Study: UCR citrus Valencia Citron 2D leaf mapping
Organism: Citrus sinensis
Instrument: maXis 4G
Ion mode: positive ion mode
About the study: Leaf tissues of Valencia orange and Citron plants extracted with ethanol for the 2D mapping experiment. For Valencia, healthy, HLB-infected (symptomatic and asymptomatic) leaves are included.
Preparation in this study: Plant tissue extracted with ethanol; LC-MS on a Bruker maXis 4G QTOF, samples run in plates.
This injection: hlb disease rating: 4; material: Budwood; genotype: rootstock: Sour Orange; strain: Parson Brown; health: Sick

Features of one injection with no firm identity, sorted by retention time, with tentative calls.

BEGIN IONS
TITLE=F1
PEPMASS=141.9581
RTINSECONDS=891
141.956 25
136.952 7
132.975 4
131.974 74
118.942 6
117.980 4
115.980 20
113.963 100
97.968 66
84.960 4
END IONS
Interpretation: Reads as inorganic or metal-containing ion.

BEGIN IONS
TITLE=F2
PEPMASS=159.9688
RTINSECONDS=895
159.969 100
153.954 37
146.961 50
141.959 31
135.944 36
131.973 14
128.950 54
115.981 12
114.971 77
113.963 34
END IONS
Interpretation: Reads as inorganic or metal-containing ion.

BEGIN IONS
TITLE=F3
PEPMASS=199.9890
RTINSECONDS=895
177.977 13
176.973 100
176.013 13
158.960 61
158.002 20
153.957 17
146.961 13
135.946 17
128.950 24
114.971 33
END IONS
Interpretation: Reads as inorganic or metal-containing ion.

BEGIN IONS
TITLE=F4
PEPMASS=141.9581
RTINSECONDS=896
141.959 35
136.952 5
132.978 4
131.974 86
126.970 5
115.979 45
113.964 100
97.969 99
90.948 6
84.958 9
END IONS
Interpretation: Reads as inorganic or metal-containing ion.

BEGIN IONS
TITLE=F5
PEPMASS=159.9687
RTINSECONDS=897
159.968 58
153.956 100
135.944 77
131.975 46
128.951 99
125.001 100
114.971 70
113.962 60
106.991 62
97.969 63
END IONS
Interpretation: Reads as inorganic or metal-containing ion.

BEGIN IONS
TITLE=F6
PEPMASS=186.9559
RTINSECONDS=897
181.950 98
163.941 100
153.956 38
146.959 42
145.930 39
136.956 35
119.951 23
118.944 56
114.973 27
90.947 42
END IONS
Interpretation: Reads as inorganic or metal-containing ion.

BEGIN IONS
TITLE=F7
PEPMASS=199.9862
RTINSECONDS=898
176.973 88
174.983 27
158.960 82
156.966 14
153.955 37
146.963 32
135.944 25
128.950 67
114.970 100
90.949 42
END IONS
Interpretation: Reads as inorganic or metal-containing ion.

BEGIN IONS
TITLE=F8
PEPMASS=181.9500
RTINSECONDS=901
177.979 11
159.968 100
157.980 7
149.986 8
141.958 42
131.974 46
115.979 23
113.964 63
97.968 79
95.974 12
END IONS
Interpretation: Reads as inorganic or metal-containing ion.
